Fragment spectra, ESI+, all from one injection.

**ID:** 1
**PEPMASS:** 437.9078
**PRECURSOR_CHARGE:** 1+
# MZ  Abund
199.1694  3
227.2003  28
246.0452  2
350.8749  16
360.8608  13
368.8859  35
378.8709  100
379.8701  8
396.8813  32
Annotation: Likely inorganic or metal-containing ion. Confidence 0.80. It comes off at 4.3 min.

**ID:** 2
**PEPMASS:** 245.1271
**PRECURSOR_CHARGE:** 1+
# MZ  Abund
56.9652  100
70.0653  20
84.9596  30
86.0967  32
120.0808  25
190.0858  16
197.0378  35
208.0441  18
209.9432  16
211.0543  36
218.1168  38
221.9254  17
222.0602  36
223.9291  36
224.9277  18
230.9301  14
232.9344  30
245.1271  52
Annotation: Mass differences fit HCN to 218.1168. Fragments with one fitting formula: 120.0808 C8H10N+, 86.0967 C5H12N+, 70.0653 C4H8N+. No formula scored well. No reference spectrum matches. It comes off at 4.3 min.

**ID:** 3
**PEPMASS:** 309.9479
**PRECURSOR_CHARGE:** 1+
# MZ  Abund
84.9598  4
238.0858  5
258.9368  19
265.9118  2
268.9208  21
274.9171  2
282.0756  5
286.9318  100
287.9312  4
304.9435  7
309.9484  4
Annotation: Likely inorganic or metal-containing ion. Confidence 0.80. It comes off at 4.4 min.

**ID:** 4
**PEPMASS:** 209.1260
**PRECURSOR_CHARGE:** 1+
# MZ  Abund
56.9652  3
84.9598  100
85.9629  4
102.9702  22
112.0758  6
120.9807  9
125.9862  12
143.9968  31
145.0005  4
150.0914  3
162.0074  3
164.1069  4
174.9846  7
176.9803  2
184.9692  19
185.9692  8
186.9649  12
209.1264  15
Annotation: Best ion formula, uncertain: C9H18N2NaO2+. Another ion of the same compound would help confirm this. Some main peaks are unassigned, so the spectrum may be mixed. It comes off at 4.4 min.

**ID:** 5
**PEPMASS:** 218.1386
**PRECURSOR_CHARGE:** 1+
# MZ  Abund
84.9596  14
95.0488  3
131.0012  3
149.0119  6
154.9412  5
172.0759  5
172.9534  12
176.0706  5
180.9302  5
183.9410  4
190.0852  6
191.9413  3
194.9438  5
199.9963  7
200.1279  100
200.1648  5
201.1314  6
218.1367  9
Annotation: Best ion formula, uncertain: C10H20NO4+. Confidence 0.86. It comes off at 4.4 min.
Fragment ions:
200.1279 = C10H18NO3+ (loss of H2O)
218.1367 = C10H20NO4+ precursor

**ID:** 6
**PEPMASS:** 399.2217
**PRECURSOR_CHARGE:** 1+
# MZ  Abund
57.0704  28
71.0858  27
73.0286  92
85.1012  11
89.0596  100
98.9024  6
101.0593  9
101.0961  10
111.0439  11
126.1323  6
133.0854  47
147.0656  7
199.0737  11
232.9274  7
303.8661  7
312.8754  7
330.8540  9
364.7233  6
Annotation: Best ion formula, uncertain: C17H35O10+. Confidence 0.63. It comes off at 4.4 min.
Ranked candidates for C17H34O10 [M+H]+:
O=C(O)CCOCCOCCOCCOCCOCCOCCOCCO, p=36%
not listed, p=64%
Fragment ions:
57.0704 = C4H9+
71.0858 = C5H11+
73.0286 = C3H5O2+
85.1012 = C6H13+
89.0596 = C4H9O2+
101.0593 = C5H9O2+
101.0961 = C6H13O+
111.0439 = C6H7O2+
133.0854 = C6H13O3+
147.0656 = C6H11O4+

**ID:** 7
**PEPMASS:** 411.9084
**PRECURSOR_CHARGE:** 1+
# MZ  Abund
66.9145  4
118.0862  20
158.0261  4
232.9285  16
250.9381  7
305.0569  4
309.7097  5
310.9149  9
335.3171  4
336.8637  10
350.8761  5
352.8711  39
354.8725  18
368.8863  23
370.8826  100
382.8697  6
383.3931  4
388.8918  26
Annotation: Likely inorganic or metal-containing ion. Confidence 0.80. It comes off at 4.4 min.

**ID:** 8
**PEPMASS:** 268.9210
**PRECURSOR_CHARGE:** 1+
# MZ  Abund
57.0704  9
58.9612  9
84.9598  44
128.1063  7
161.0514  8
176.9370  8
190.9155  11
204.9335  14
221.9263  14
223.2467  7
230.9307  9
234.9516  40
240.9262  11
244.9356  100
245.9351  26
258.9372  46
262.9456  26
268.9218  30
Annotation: Likely inorganic or metal-containing ion. Confidence 0.80. It comes off at 4.5 min.

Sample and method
Instrument: Q Exactive
Study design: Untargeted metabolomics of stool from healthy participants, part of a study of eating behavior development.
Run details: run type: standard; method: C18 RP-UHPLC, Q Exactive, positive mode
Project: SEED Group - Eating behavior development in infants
